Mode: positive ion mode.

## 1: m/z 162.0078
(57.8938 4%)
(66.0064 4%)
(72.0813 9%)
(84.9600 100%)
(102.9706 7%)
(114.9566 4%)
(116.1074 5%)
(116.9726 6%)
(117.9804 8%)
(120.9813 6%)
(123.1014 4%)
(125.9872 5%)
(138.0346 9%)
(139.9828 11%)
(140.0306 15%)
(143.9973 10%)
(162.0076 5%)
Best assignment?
Reads as inorganic or metal-containing ion. Retention time: 140 s.

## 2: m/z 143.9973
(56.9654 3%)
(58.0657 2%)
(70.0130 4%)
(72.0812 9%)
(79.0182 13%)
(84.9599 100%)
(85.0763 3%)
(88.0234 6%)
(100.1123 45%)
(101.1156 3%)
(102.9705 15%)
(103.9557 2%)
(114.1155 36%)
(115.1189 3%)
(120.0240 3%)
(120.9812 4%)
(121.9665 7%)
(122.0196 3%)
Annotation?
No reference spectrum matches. No confident formula. Small ions: 79.0182 C5H3O+. Retention time: 148 s.

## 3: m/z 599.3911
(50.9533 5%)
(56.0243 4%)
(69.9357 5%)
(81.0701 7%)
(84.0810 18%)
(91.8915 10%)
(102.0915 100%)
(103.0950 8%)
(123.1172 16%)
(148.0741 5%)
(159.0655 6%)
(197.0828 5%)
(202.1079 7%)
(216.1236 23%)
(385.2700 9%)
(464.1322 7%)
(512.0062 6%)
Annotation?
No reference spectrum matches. Candidate ion formulas, none certain: C31H55N2O9+ (score 0.36, explains 61%). Small ions: 159.0655 C7H11O4+, 123.1172 C9H15+, 102.0915 C5H12NO+, 84.0810 C5H10N+, 81.0701 C6H9+. Possible markers: 84.0810 (lysine or pipecolate immonium). Retention time: 152 s.

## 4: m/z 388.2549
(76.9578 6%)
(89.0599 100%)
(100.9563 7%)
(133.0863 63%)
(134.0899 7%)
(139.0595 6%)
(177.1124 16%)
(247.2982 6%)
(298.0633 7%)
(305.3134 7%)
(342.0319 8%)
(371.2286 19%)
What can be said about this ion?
Likely Octaethylene glycol, OCCOCCOCCOCCOCCOCCOCCOCCO (C16H34O9, [M+NH4]+). Likely class: Organooxygen compounds. Retention time: 141 s.
Peak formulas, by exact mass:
  89.0599 C4H9O2+ (*CCOCCO)
  133.0863 C6H13O3+ (*CCOCCOCCO)
  139.0595 C4H11O5+
  177.1124 C8H17O4+ (*CCOCCOCCOCCO)
  371.2286 C16H35O9+
Candidates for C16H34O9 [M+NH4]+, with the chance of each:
  0.88 Octaethylene glycol, OCCOCCOCCOCCOCCOCCOCCOCCO
  0.12 something else

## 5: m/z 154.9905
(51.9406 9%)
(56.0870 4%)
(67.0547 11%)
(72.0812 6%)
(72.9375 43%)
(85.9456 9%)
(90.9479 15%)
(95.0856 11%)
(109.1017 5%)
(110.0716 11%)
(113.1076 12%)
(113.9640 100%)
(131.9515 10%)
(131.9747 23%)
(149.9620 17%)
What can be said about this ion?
Reads as inorganic or metal-containing ion. Retention time: 149 s.

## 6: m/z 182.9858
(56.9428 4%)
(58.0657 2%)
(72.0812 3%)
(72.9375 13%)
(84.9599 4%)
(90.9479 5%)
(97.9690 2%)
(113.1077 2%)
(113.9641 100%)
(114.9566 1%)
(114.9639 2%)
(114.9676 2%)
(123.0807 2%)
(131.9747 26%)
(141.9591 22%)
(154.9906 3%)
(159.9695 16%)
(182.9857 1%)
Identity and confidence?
Reads as inorganic or metal-containing ion. Retention time: 143 s.

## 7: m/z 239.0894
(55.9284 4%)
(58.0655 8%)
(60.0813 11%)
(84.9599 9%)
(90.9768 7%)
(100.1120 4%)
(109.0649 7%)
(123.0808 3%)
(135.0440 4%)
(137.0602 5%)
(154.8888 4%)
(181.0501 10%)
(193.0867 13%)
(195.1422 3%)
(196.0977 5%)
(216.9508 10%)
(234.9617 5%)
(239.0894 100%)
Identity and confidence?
Ion formula C10H16NaO5+; adduct and structure open. Another ion of the same compound would help confirm this. Retention time: 164 s.

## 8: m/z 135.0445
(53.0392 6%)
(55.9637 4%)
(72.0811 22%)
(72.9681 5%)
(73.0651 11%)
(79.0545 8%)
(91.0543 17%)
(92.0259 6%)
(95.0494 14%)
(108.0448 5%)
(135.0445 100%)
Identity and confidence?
Ion formula C8H7O2+; adduct and structure open. Retention time: 166 s.
Peak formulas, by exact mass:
  53.0392 C4H5+
  79.0545 C6H7+
  91.0543 C7H7+
  92.0259 C6H4O+•
  135.0445 C8H7O2+ (precursor)
Candidates, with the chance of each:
  0.27 5,9-dioxatricyclo[4.4.0.02,4]deca-1(6),2(4),7-triene, C1=Cc2oc3c(c2CO1)C3 as [M+H]+
  0.14 Vanillin, COc1cc(C=O)ccc1O as [M+H-H2O]+
  0.07 2-methoxybicyclo[3.1.1]hepta-1,3,5(7)-trien-6-one, COc1ccc2cc1C2=O as [M+H]+
  0.52 something else

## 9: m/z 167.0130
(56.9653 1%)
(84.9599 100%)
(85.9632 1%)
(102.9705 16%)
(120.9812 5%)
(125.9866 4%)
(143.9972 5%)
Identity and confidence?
Likely calcium adduct ion: CaC5H7N2O2+. Retention time: 161 s.

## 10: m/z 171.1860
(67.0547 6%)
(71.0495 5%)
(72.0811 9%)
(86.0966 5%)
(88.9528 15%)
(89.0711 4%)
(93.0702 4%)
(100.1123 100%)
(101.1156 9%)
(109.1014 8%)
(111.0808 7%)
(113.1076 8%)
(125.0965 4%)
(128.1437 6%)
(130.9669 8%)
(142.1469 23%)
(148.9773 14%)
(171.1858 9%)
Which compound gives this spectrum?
Ion C10H23N2+, likely [M+H]+ of C10H22N2; structure open. Retention time: 153 s.
Peak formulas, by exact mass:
  67.0547 C5H7+
  72.0811 C4H10N+
  86.0966 C5H12N+
  100.1123 C6H14N+
  113.1076 C6H13N2+
  128.1437 C8H18N+
  171.1858 C10H23N2+ (precursor)

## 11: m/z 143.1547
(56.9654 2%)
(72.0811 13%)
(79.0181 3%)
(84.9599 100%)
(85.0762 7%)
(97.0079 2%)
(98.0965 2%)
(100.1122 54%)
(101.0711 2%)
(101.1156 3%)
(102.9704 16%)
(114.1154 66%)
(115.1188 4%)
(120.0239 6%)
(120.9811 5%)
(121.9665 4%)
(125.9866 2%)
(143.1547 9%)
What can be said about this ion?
Ion C8H19N2+, likely [M+H]+ of C8H18N2; structure open. Retention time: 166 s.
Peak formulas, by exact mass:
  72.0811 C4H10N+
  85.0762 C4H9N2+
  100.1122 C6H14N+
  143.1547 C8H19N2+ (precursor)

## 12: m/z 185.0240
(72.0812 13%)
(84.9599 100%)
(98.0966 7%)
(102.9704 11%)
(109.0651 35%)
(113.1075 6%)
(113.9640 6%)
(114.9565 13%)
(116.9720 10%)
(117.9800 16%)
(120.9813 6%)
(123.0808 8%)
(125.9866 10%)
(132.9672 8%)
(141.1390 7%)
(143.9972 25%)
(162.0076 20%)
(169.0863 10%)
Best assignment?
Reads as inorganic or metal-containing ion. Retention time: 145 s.

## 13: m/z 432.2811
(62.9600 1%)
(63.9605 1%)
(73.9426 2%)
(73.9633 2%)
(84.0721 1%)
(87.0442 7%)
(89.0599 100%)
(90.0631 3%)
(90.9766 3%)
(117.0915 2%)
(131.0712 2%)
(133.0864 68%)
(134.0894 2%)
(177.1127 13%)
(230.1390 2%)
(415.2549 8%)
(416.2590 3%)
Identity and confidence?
Likely Nonaethylene glycol, OCCOCCOCCOCCOCCOCCOCCOCCOCCO (C18H38O10, [M+NH4]+). Retention time: 150 s.
Peak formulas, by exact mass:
  87.0442 C4H7O2+
  89.0599 C4H9O2+ (*CCOCCO)
  133.0864 C6H13O3+ (*CCOCCOCCO)
  177.1127 C8H17O4+ (*CCOCCOCCOCCO)
  415.2549 C18H39O10+
Candidates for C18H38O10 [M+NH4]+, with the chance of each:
  0.87 Nonaethylene glycol, OCCOCCOCCOCCOCCOCCOCCOCCOCCO
  0.13 something else

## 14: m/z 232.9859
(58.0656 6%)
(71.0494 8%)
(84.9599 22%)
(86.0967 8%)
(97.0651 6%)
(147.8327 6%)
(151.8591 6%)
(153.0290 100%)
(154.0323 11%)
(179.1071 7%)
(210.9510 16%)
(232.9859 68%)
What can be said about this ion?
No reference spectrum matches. No confident formula. Losses from the precursor: SO3 to 153.0290. Retention time: 148 s.

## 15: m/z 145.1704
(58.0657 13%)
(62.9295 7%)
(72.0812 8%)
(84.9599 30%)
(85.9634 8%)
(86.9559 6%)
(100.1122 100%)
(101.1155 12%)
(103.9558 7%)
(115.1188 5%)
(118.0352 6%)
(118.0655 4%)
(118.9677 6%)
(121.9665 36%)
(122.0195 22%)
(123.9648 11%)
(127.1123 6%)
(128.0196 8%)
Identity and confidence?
Ion C8H21N2+, likely [M+H]+ of C8H20N2; structure open. Likely class: Organonitrogen compounds. Retention time: 145 s.
Peak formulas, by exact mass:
  58.0657 C3H8N+
  72.0812 C4H10N+
  100.1122 C6H14N+
Candidates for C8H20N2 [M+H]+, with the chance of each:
  0.15 N,N'-diethylbutane-1,4-diamine, CCNCCCCNCC
  0.85 something else

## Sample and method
Species: Homo sapiens
Instrument: Q Exactive
Material: serum
Data set: U19 T1000 Serum Untargeted Metabolomics
